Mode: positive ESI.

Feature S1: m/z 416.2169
strong (>30%): 273.1229 [C15H17N2O3+] 274.1284
medium (5-30%): 108.0837 121.0833 130.0494 [C5H8NO3+] 130.0742 139.0496 [C6H7N2O2+] 141.1025 [C7H13N2O+] 144.0829 150.0870 [C4H12N3O3+] 151.0462 152.1052 158.0982 158.9817 159.0893 167.1467 168.1010 [C9H14NO2+] 179.1159 180.1010 209.0126 210.1158 221.1215 225.1209 230.0728 237.0872 246.0857 [C12H12N3O3+] 251.0547 255.1113 [C15H15N2O2+] 258.1310 272.1727 320.2064 333.1430 [C17H21N2O5+ (loss of C5H9N)] 353.2206 357.2330 365.1356 395.1816
Result: Ion formula probably C22H30N3O5+. Elutes at 4.1 min.

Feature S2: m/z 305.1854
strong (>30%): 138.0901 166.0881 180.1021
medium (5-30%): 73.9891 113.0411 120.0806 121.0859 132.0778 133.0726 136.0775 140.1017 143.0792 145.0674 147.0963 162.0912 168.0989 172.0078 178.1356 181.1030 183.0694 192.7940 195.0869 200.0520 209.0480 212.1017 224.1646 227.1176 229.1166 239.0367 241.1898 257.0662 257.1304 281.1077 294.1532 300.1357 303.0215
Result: Ion formula probably C17H25N2O3+. Much of the strong signal is not assigned to this ion. Elutes at 4.1 min.

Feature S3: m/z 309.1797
strong (>30%): 126.0904 [C7H12NO+] 136.0753 [C8H10NO+] 138.0910 [C8H12NO+] 164.0702 [C9H10NO2+] 166.0856 [C9H12NO2+]
medium (5-30%): 90.9510 93.0712 100.0770 108.0423 110.0668 110.0995 123.0414 124.0751 [C7H10NO+] 134.9686 136.0492 137.0247 137.0779 147.0470 148.0788 148.1133 150.9648 152.0691 [C8H10NO2+] 163.0406 165.0722 167.0892 174.0874 178.1222 [C11H16NO+] 180.1002 182.0782 189.0284 193.0948 199.0370 287.1316 291.1693 [C16H23N2O3+ (loss of H2O)] 292.0668 292.1675
Result: Ion formula probably C16H25N2O4+. This scan alone may not settle the call. Elutes at 4.1 min.

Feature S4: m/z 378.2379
strong (>30%): 120.0799 [C8H10N+]
medium (5-30%): 103.0530 [C8H7+] 116.0756 121.0862 123.0828 127.1189 134.0963 [C9H12N+] 147.1143 149.0956 [C10H13O+] 152.0708 [C8H10NO2+] 166.0857 [C9H12NO2+] 168.1031 172.1180 177.1288 183.1500 185.1325 [C14H17+] 187.1109 [C13H15O+] 200.1272 [C10H18NO3+] 201.1240 219.1508 220.1485 229.1233 233.1195 245.1788 255.1119 277.1200 277.1488 286.2140 312.2110 318.1809 [C17H24N3O3+ (loss of C3H8O)] 323.1944 [C17H27N2O4+ (loss of C3H5N)] 334.1958 335.1687 359.1941 360.2268 [C20H30N3O3+ (loss of H2O)] 362.1108
Result: Ion formula probably C20H32N3O4+. Elutes at 4.2 min.

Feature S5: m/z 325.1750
strong (>30%): 136.0758 [C8H10NO+] 164.0695 [C9H10NO2+]
medium (5-30%): 165.0735 182.0804 [C9H12NO3+]
weak (<5%): 91.0613 95.0724 112.0268 112.0815 120.0862 122.0611 123.0488 126.0921 128.0600 130.0661 132.9992 134.1018 134.9918 136.0394 137.0805 148.0741 150.0939 168.0817 168.1015 178.9988 180.0977 181.0830 183.0851 187.0252 194.1155 210.0889 241.0693 265.0645 279.0739 280.0621 280.0996 286.1658
Result: Ion formula probably C16H25N2O5+. This spectrum alone may not be enough to confirm it. Elutes at 4.3 min.

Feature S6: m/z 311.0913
strong (>30%): 247.0748 [C17H11O2+ (loss of CH2O2 + H2O)]
medium (5-30%): 107.0486 [C7H7O+] 145.0625 199.0381 [C12H7O3+] 211.0766 219.0789 [C16H11O+ (loss of C2H4O4)] 229.0765 231.0782 237.0914 238.0919 248.0797 249.0839 265.0852 [C17H13O3+ (loss of CH2O2)] 275.0671 293.0804 [C18H13O4+ (loss of H2O)] 311.0941
weak (<5%): 98.0629 121.0298 147.0446 155.0558 166.0795 181.1028 189.0652 190.0764 191.0840 [C15H11+] 193.0976 201.0688 [C16H9+] 203.0857 209.0481 209.0981 218.0713 220.0860 227.0611 232.0853 250.0943 252.1058
Result: Ion formula probably C18H15O5+. This scan alone may not settle the call. Elutes at 4.3 min.

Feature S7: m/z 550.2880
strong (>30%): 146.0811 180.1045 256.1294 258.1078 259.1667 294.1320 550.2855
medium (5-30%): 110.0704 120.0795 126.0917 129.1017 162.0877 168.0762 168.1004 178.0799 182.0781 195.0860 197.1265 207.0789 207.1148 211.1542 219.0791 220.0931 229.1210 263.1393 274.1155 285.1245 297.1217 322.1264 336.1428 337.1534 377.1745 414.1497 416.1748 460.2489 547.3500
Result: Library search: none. Formula: undetermined. Small ions: 168.0762 C7H10N3O2+, 146.0811 C6H12NO3+, 129.1017 C6H13N2O+, 110.0704 C5H8N3+. Often a marker: 110.0704 (histidine immonium); isomers are possible. Elutes at 4.4 min.

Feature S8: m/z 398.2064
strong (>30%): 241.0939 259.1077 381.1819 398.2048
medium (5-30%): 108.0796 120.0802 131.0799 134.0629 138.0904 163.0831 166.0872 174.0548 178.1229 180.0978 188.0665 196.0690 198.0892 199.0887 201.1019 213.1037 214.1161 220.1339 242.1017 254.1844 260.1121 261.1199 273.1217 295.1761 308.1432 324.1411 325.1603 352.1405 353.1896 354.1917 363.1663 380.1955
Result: Ion formula probably C22H28N3O4+. Elutes at 4.5 min.

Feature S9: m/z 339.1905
strong (>30%): 136.0757 [C8H10NO+] 164.0701 [C9H10NO2+]
medium (5-30%): 126.0887 137.0791 165.0727 182.0810 [C9H12NO3+]
weak (<5%): 54.0619 89.1159 98.9764 107.0714 122.0600 134.0787 138.0955 138.1159 140.0639 141.0230 162.0970 162.9738 167.0670 175.0766 180.1026 183.0805 188.0657 195.1276 205.0607 213.0995 217.1080 221.1273 244.1353 245.1186 297.1881 300.1114 307.1808 311.0986 335.2795 337.1600
Result: Ion formula probably C17H27N2O5+. This ion alone may not settle the call. Elutes at 4.5 min.

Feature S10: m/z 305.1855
strong (>30%): 180.1017
medium (5-30%): 108.0805 [C7H10N+] 110.0954 [C7H12N+] 120.0802 [C8H10N+] 121.0873 122.0910 124.0753 [C7H10NO+] 136.0710 138.0909 [C8H12NO+] 148.0733 150.0929 158.0942 162.0895 164.0675 166.0872 167.0949 168.0998 181.1044 182.1081 188.0795 200.1395 220.0320 230.1199 231.1276 245.1647 [C15H21N2O+ (loss of C2H4O2)] 246.1661 258.1111 305.1812
weak (<5%): 154.0801 161.1057 214.1117 217.1704 229.1394 244.1082 260.1219 298.1656
Result: Ion formula probably C17H25N2O3+. This scan alone may not settle the call. Elutes at 4.5 min.

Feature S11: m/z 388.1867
strong (>30%): 133.0641 [C9H9O+] 180.1008 191.0703 [C11H11O3+] 388.1846 [precursor]
medium (5-30%): 107.0486 [C7H7O+] 112.0883 115.0534 [C9H7+] 120.0805 [C8H10N+] 126.0881 127.0923 151.0382 [C8H7O3+] 152.0806 [C7H10N3O+] 163.0387 [C9H7O3+] 166.0869 168.1025 173.0981 175.1205 179.0708 181.1046 189.1242 192.0724 193.1391 194.0877 205.0522 216.1105 230.1320 233.0874 245.1620 263.1391 276.1407 305.1801 335.1310 347.1342 353.1445 368.3217 371.1628
Result: Ion C20H26N3O5+, likely [M+H]+ of C20H25N3O5; structure open. This scan alone may not settle the call. Elutes at 4.5 min.

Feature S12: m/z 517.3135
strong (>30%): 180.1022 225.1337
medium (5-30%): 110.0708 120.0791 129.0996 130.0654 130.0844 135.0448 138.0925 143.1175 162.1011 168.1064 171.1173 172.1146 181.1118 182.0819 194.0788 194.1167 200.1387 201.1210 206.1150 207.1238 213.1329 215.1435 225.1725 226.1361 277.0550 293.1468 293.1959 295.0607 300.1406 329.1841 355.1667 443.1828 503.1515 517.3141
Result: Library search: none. Formula: undetermined. Small ions: 143.1175 C7H15N2O+, 110.0708 C5H8N3+. Often a marker: 110.0708 (histidine immonium); isomers are possible. Elutes at 4.5 min.

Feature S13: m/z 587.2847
strong (>30%): 120.0802 [C8H10N+] 146.0596 [C9H8NO+] 166.0833 180.1010 188.1414 232.1523 417.1829 [C30H25O2+] 446.2106 [C31H28NO2+] 502.1984 503.1966
medium (5-30%): 118.0650 [C8H8N+] 121.0846 129.0994 130.0901 136.0739 [C6H8N4+•] 150.0901 [C9H12NO+] 162.0529 [C7H6N4O+•] 164.0706 [C9H10NO2+] 168.1020 [C9H14NO2+] 182.0808 [C9H12NO3+] 187.1420 242.1184 248.1008 249.1171 259.1450 265.1319 [C17H17N2O+] 269.1203 270.1090 [C13H18O6+•] 277.1300 [C15H19NO4+•] 278.0991 [C12H14N4O4+•] 284.1531 327.2408 [C21H31N2O+] 356.1304 403.1974 418.2034 [C29H26N2O+•] 446.1678 [C25H24N3O5+]
Result: Ion C33H39N4O6+, likely [M+H]+ of C33H38N4O6; structure open. Likely class: Carboxylic acids and derivatives. This scan alone may not settle the call. Elutes at 4.6 min.

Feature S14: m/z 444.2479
strong (>30%): 301.1537 [C17H21N2O3+]
medium (5-30%): 124.0760 [C7H10NO+] 134.0994 150.0554 [C8H8NO2+] 150.0890 152.0699 [C8H10NO2+] 153.0700 [C12H9+] 154.0840 164.1069 [C10H14NO+] 168.1013 [C9H14NO2+] 180.1005 206.1171 [C12H16NO2+] 210.0859 [C9H12N3O3+] 226.1239 227.1159 228.1230 [C11H18NO4+] 229.1325 [C14H17N2O+] 230.1341 238.1234 241.1328 [C15H17N2O+] 253.1499 273.1240 281.1140 283.1422 [C17H19N2O2+] 285.1291 286.1289 289.1516 297.1572 302.1573 303.1522 317.1482 [C17H21N2O4+] 318.1492 319.1649 [C17H23N2O4+] 330.1034 426.2405 444.2491 [precursor]
Result: Ion C24H34N3O5+, likely [M+H]+ of C24H33N3O5; structure open. Elutes at 4.6 min.

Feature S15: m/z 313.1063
strong (>30%): 221.0939 225.0894 [C15H13O2+ (loss of C3H4O3)] 249.0897 [C17H13O2+ (loss of CH2O2 + H2O)] 253.0851 [C16H13O3+ (loss of C2H4O2)] 267.0995 295.0964 [C18H15O4+ (loss of H2O)]
medium (5-30%): 107.0508 145.0635 [C10H9O+] 169.0646 [C12H9O+] 173.0582 [C11H9O2+] 174.0607 179.0849 [C14H11+] 181.0641 [C13H9O+] 183.0790 [C13H11O+] 197.0950 [C14H13O+] 203.0792 207.0812 208.0844 210.0674 [C14H10O2+•] 211.0739 [C14H11O2+] 219.0769 222.0950 223.0699 226.0950 231.0817 234.0618 235.0721 236.0809 239.1034 250.0965 268.1039 271.0944 277.0857 [C18H13O3+ (loss of 2 H2O)] 278.0879 296.0985 313.1058 [precursor]
Result: Ion C18H17O5+, likely [M+H]+ of C18H16O5; structure open. Elutes at 4.7 min.

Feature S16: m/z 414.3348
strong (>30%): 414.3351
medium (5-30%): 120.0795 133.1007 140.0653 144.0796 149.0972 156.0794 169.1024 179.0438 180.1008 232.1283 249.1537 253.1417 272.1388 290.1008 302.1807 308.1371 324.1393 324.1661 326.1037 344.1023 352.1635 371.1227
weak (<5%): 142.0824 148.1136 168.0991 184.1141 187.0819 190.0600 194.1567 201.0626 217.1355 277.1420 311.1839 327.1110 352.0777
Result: Ion formula probably C27H44NO2+. Elutes at 4.7 min.

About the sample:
Organisms in the study include: Homo sapiens, Rattus norvegicus
Instrument: maXis
Preparation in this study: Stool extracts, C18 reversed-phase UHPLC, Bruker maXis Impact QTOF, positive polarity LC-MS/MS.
Material: stool
Method: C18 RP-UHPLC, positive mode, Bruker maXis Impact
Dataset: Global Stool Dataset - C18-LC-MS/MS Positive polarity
